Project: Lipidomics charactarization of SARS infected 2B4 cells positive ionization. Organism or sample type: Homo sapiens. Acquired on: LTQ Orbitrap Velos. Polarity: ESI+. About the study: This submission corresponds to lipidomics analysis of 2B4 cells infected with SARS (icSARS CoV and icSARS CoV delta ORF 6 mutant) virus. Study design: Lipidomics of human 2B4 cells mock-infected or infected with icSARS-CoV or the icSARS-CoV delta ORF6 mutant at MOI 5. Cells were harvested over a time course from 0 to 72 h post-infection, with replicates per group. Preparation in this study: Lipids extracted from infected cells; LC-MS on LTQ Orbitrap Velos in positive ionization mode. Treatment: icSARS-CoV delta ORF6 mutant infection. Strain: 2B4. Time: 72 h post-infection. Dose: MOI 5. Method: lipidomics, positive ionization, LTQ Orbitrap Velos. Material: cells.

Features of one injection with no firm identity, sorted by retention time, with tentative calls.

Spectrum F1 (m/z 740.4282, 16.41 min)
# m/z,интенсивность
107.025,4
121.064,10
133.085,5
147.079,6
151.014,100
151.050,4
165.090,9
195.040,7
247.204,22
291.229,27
Fragments with one fitting formula: 121.064 C8H9O+. Candidate ion formulas, none certain: C35H67NO13P+ (100% of fragment height); C40H63NNaO10+ (96% of fragment height). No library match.

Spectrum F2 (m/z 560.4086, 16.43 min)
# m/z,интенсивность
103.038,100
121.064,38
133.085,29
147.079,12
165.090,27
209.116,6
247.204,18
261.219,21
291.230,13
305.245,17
Ion formula probably C30H58NO8+.
Chance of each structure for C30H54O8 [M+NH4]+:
CCCCCCCCCCc1ccc(OCCOCCOCCOCCOCCOCCOCCO)cc1 (in silico): 0.07
CCCCCCCC(C)(C)c1ccc(OCCOCCOCCOCCOCCOCCOCCO)cc1 (in silico): 0.03
none of these: 0.90
Peaks:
103.038 C4H7O3+
121.064 C8H9O+
147.079 C10H11O+
165.090 C10H13O2+
209.116 C12H17O3+
247.204 C17H27O+
261.219 C18H29O+
291.230 C19H31O2+
305.245 C20H33O2+

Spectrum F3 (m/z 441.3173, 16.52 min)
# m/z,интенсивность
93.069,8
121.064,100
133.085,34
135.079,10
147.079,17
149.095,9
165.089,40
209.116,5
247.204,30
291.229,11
Tentatively CCCCCCCCCc1ccc(OCCOCCOCCOCCOCCO)cc1 or a related isomer (C25H44O6, [M+H]+). Class: Phenol ethers.
Chance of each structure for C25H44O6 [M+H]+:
CCCCCCCCCc1ccc(OCCOCCOCCOCCOCCO)cc1: 0.11
CCCCCCC(C)(C)c1ccc(OCCOCCOCCOCCOCCO)cc1: 0.09
CCC(C)CCC(CC)c1ccc(OCCOCCOCCOCCOCCO)cc1: 0.04
none of these: 0.76
Peaks:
93.069 C7H9+
121.064 C8H9O+
135.079 C9H11O+
147.079 C10H11O+
149.095 C10H13O+
165.089 C10H13O2+
209.116 C12H17O3+
247.204 C17H27O+
291.229 C19H31O2+

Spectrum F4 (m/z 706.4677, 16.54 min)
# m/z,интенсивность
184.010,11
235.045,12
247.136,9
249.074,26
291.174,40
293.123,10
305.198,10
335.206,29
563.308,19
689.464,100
Ion formula probably C36H68NO12+. A better scan would help confirm this.
Peaks:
235.045 C11H9NO5+•
249.074 C13H13O5+
293.123 C15H19NO5+•
335.206 C19H29NO4+•
689.464 C36H67NO11+•

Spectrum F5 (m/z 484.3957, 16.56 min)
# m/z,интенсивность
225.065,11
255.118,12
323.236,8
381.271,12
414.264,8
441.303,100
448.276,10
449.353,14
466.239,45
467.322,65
Ion formula probably C28H54NO5+. A better scan would help confirm this. Some main peaks are unassigned, so the spectrum may be mixed.

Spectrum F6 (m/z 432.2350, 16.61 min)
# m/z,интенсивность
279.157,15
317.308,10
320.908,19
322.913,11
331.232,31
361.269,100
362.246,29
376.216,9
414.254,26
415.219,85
Ion formula probably C24H34NO6+. A better scan would help confirm this. Some main peaks are unassigned, so the spectrum may be mixed.

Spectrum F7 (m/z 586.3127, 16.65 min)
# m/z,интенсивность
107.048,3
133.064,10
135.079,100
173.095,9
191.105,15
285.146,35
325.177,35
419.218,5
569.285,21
Tentatively CC(C)(c1ccc(O)cc1)c1ccc(OCC(O)COc2ccc(C(C)(C)c3ccc(OCC4CO4)cc3)cc2)cc1 or a related isomer (C36H40O6, [M+NH4]+). Class: Benzene and substituted derivatives.
Chance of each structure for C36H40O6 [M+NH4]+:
CC(C)(c1ccc(O)cc1)c1ccc(OCC(O)COc2ccc(C(C)(C)c3ccc(OCC4CO4)cc3)cc2)cc1: 0.22
CC1(C)c2ccc(cc2)OCC(O)COc2ccc(cc2)C(C)(C)c2ccc(cc2)OCC(O)COc2ccc1cc2: 0.22
none of these: 0.56
Peaks:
133.064 C9H9O+
135.079 C9H11O+
173.095 C12H13O+
191.105 C12H15O2+
285.146 C18H21O3+
325.177 C21H25O3+
419.218 C27H31O4+
569.285 C36H41O6+ (loss of NH3)

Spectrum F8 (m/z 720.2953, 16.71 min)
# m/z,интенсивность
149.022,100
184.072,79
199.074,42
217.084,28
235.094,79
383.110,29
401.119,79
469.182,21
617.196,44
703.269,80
Precursor loses NH3 to 703.269. Candidate ion formulas, none certain: C39H46NO12+ (94% of fragment height). If right, neutral C39H42O12, [M+NH4]+. Assuming C39H46NO12+: assigned ions: 703.269 C39H43O12+, 617.196 C34H33O11+, 469.182 C26H29O8+, 401.119 C21H21O8+, 383.110 C21H19O7+, 235.094 C13H15O4+, 217.084 C13H13O3+, 199.074 C13H11O2+, 149.022 C8H5O3+. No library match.

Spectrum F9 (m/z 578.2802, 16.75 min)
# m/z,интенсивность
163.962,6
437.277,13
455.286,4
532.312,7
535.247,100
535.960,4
Composition C28H46NNaO8P+; not identified further. A better scan would help confirm this.

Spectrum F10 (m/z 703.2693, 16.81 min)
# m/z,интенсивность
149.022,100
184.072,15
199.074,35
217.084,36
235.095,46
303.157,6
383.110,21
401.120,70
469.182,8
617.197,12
Candidate ion formulas, none certain: C39H43O12+ (99% of fragment height). If right, neutral C39H42O12, [M+H]+. Assuming C39H43O12+: fragments: 617.197 C34H33O11+, 469.182 C26H29O8+, 401.120 C21H21O8+, 383.110 C21H19O7+, 303.157 C18H23O4+, 235.095 C13H15O4+, 217.084 C13H13O3+, 199.074 C13H11O2+, 149.022 C8H5O3+. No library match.

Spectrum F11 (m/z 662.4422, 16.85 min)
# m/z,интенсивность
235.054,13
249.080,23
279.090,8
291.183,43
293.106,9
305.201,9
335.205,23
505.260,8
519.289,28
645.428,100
Composition C34H64NO11+; not identified further. A better scan would help confirm this. Some main peaks are unassigned, so the spectrum may be mixed.

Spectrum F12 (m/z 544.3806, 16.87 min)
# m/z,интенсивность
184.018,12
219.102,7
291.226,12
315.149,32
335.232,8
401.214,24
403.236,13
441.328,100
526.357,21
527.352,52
Ion formula probably C29H54NO8+. A better scan would help confirm this.

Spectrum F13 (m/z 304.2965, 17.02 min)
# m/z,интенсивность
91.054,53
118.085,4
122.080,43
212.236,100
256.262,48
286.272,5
Fragments with one fitting formula: 91.054 C7H7+. Commonly read as 91.054 (benzyl or tropylium), though other structures fit. Formula: undetermined. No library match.

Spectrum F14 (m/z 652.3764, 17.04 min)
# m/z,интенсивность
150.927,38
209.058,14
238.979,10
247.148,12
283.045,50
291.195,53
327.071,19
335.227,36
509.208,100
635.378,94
Ion formula probably C36H55NNaO8+.

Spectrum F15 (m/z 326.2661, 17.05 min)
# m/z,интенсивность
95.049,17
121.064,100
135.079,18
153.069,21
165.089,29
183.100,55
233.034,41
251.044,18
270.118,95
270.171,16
Ion formula probably C19H36NO3+.

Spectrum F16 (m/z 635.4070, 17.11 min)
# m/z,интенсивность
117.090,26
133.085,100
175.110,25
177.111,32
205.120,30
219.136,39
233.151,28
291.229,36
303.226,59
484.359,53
Fragments with one fitting formula: 133.085 C6H13O3+, 117.090 C6H13O2+. Commonly read as 133.085 (polyethylene glycol unit), though other structures fit. Candidate ion formulas, none certain: C31H59N2O11+ (95% of fragment height). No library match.

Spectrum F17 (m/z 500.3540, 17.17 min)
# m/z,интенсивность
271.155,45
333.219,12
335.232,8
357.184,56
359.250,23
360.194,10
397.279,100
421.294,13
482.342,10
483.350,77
Ion formula probably C27H50NO7+.
Peaks:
271.155 C17H21NO2+•
397.279 C22H39NO5+•
483.350 C27H49NO6+•

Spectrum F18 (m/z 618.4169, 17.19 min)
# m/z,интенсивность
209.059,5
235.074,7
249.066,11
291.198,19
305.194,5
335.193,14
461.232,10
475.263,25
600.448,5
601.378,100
Ion formula probably C32H60NO10+. A better scan would help confirm this.

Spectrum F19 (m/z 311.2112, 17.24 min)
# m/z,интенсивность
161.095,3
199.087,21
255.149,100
Ion C18H32O2P+, likely [M+H]+ of C18H31O2P; structure open.
Chance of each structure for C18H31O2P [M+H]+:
CC(C)(C)c1cc(C(C)(C)C)c(OPO)c(C(C)(C)C)c1 (in silico): 0.15
none of these: 0.85
Peaks:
199.087 C10H16O2P+
255.149 C14H24O2P+ (loss of C4H8)

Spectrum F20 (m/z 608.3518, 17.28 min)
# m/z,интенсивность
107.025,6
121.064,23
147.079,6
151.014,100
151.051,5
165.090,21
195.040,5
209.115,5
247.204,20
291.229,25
Fragments with one fitting formula: 121.064 C8H9O+. Candidate ion formulas, none certain: C29H55NO10P+ (97% of fragment height). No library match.

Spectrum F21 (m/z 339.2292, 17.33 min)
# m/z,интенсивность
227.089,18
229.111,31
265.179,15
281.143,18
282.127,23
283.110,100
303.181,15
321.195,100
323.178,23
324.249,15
Composition C23H31O2+; not identified further. A better scan would help confirm this. Some main peaks are unassigned, so the spectrum may be mixed.

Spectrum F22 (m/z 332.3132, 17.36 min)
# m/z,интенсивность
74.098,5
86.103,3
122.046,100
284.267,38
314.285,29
Ion formula probably C19H42NO3+. A better scan would help confirm this.

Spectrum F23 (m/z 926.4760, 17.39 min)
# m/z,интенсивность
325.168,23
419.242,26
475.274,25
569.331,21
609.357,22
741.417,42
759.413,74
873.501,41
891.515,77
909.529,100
Composition C57H68NO10+; not identified further. A better scan would help confirm this.

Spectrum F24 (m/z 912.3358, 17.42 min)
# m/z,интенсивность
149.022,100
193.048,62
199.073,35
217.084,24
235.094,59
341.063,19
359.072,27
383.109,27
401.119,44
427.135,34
Ion C49H54NO16+, likely [M+NH4]+ of C49H50O16; structure open.
Peaks:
149.022 C8H5O3+
193.048 C10H9O4+
199.073 C13H11O2+
217.084 C13H13O3+
235.094 C13H15O4+
341.063 C18H13O7+
359.072 C18H15O8+
383.109 C21H19O7+
401.119 C21H21O8+
427.135 C23H23O8+

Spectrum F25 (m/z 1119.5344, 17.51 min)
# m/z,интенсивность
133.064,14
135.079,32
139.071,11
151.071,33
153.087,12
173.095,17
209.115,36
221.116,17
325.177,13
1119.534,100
Fragments with one fitting formula: 135.079 C9H11O+. Formula: undetermined. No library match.

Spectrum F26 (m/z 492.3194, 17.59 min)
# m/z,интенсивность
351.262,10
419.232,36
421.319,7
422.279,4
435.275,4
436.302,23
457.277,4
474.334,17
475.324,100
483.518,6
Ion formula probably C28H47NO4P+. A better scan would help confirm this.

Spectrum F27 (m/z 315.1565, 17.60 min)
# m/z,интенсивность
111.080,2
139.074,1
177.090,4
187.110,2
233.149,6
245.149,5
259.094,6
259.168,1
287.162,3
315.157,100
Ion formula probably C19H23O4+. A better scan would help confirm this.
Peaks:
111.080 C7H11O+
139.074 C8H11O2+
177.090 C11H13O2+
187.110 C13H15O+
259.094 C15H15O4+ (loss of C4H8)
259.168 C17H23O2+ (loss of C2O2)
287.162 C18H23O3+ (loss of CO)
315.157 precursor

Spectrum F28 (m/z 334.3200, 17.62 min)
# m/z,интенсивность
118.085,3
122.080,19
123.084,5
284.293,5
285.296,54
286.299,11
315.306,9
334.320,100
Fragments with one fitting formula: 122.080 C4H12NO3+, 118.085 C5H12NO2+. Formula: undetermined. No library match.

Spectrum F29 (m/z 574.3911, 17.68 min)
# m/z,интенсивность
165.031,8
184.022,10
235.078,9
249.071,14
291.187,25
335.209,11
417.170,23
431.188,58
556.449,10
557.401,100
Composition C30H56NO9+; not identified further. A better scan would help confirm this. Some main peaks are unassigned, so the spectrum may be mixed.

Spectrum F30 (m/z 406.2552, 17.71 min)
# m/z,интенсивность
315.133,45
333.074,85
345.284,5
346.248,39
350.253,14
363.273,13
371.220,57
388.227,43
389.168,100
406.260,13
Ion formula probably C23H36NO5+. A better scan would help confirm this. Some main peaks are unassigned, so the spectrum may be mixed.

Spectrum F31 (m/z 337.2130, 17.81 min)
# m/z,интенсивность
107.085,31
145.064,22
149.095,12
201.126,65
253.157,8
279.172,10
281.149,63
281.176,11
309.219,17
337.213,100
Precursor loses CO to 309.219. Fragments with one fitting formula: 149.095 C10H13O+, 107.085 C8H11+. Formula: undetermined. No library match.

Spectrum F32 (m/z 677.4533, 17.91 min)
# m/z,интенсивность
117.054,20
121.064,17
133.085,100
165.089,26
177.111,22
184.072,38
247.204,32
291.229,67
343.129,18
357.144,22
Fragments with one fitting formula: 133.085 C6H13O3+, 121.064 C8H9O+, 117.054 C5H9O3+. Commonly read as 133.085 (polyethylene glycol unit), though other structures fit. Candidate ion formulas, none certain: C37H66NaO9+ (94% of fragment height). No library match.

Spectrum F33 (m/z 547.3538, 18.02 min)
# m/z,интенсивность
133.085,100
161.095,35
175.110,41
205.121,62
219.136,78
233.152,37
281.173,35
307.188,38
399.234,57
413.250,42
Fragments with one fitting formula: 133.085 C6H13O3+. Commonly read as 133.085 (polyethylene glycol unit), though other structures fit. Candidate ion formulas, none certain: C27H51N2O9+ (95% of fragment height). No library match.

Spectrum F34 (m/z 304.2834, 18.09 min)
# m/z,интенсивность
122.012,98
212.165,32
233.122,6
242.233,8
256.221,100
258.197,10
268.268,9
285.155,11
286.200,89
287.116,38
Ion formula probably C17H38NO3+. A better scan would help confirm this.
